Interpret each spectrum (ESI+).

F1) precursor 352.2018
80.9480:207 90.9767:199 144.0811:75[C10H10N+] 147.0443:999[C9H7O2+] 148.0478:112 161.1074:25 216.9224:21 307.1442:131[C19H19N2O2+]
Annotation: Tentative composition C21H26N3O2+. Eluted at 3.9 min.

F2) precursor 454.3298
50.9355:45 62.9283:45 83.9373:46 86.0965:101[C5H12N+] 90.9766:52 104.1071:999[C5H14NO+] 163.9374:54 184.0737:182[C5H15NO4P+] 208.1000:55 413.7961:55
Annotation: Likely the lipid LPC O-14:0 (C22H48NO6P, [M+H]+). Eluted at 4.9 min.

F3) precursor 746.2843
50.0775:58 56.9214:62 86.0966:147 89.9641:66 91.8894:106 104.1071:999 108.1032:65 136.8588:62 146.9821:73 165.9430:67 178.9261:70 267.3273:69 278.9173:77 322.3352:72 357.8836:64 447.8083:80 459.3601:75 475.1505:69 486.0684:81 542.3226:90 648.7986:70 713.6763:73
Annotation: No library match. Formula: undetermined. Fragments with one fitting formula: 104.1071 C5H14NO+, 86.0966 C5H12N+. Often a marker: 104.1071 (choline); isomers are possible. Eluted at 5.1 min.

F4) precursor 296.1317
66.8813:30 69.0702:42[C5H9+] 80.9480:112 81.0700:41[C6H9+] 82.9450:91 83.0358:27 83.0857:47[C6H11+] 86.0807:28 90.9766:155 95.0857:54[C7H11+] 97.1012:86[C7H13+] 101.8851:26 111.0480:35 171.8132:35 175.0993:51[C11H13NO+•] 188.1074:160[C12H14NO+] 202.1231:272[C13H16NO+] 203.1272:37 217.1462:356[C14H19NO+•] 240.1415:33[C13H22NOS+] 254.2834:39 296.1315:999[C15H22NO3S+ (precursor)]
Annotation: Tentative composition C15H22NO3S+. Eluted at 5.2 min.

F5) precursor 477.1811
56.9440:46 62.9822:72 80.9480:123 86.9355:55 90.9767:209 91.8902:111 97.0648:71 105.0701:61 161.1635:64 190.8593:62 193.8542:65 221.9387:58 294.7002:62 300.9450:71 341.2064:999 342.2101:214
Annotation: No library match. Formula: undetermined. Fragments with one fitting formula: 105.0701 C8H9+, 97.0648 C6H9O+. Eluted at 5.4 min.

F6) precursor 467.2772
57.0704:162[C4H9+] 64.9778:89 71.0858:133[C5H11+] 80.9480:172 85.1014:71[C6H13+] 89.0597:86[C4H9O2+] 90.9768:136 95.0856:199[C7H11+] 128.9536:146 151.1393:90 155.0106:381[C3H8O5P+] 175.0800:79 190.9188:85 192.7672:84 197.0973:79[C14H13O+] 249.2395:88 264.9285:88 286.1890:78 313.2737:999[C19H37O3+] 314.2774:193 343.2226:179 393.4706:78
Annotation: Ion C22H44O8P+, likely [M+H]+ of C22H43O8P; structure open. Class: Glycerophospholipids. Eluted at 5.6 min.

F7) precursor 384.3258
55.0547:109[C4H7+] 57.0704:113[C4H9+] 67.0546:119[C5H7+] 69.0702:234[C5H9+] 72.0811:140[C4H10N+] 80.9479:111 81.0701:160[C6H9+] 83.0856:300[C6H11+] 95.0855:133[C7H11+] 97.0649:87[C6H9O+] 97.1013:162[C7H13+] 105.0700:999[C8H9+] 109.1014:141[C8H13+] 111.1170:89[C8H15+] 121.1014:94[C9H13+] 122.0966:816[C8H12N+] 135.1171:128[C10H15+] 303.3040:84[C22H39+] 321.3152:163 338.3413:435 339.3450:99 384.3263:144[C26H42NO+ (precursor)]
Annotation: Tentatively the lipid FA 18:2 amide of phenethylamine (C26H41NO, [M+H]+). Eluted at 7.0 min.

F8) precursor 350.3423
55.0547:72[C4H7+] 57.0704:51[C4H9+] 67.0547:45[C5H7+] 69.0702:180[C5H9+] 71.0858:199[C5H11+] 79.0052:33 81.0701:45[C6H9+] 83.0856:63[C6H11+] 86.0966:37 88.1121:999[C5H14N+] 89.0598:92 91.8899:59 95.0855:80[C7H11+] 97.1014:78[C7H13+] 109.1008:54[C8H13+] 151.0965:156 156.1384:47[C9H18NO+] 170.1537:58[C10H20NO+] 184.1699:78[C11H22NO+] 185.1220:35 258.1448:43 350.3416:410[C23H44NO+ (precursor)]
Annotation: Likely amylamine-C18:2, CCCCCC=CCC=CCCCCCCCC(=O)NCCCCC or a close isomer (C23H43NO, [M+H]+). Class: Fatty Acyls. Eluted at 7.1 min.
Structure candidates for C23H43NO [M+H]+, most likely first: 0.35 amylamine-C18:2, CCCCCC=CCC=CCCCCCCCC(=O)NCCCCC; 0.65 other

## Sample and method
Species: Mus musculus
MS platform: Q Exactive
This injection: blank or medium control
Material: feces
Project: Mono-Colonized GF Reporter Mice
Repository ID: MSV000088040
